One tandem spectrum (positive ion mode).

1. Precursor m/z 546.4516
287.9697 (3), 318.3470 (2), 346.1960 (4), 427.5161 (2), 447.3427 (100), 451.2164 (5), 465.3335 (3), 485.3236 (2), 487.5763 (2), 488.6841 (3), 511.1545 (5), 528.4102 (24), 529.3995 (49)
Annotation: Ion formula probably C34H60NO4+. A better scan would help confirm this. Elutes at 46.0 min.

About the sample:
Organism or sample type: Homo sapiens
Acquired on: LTQ Orbitrap Velos
Time: 0 hours
Treatment: MERS-CoV delta4b mutant infection
Method: lipidomics, positive mode
Material: Calu-3 2B4 cells
Title: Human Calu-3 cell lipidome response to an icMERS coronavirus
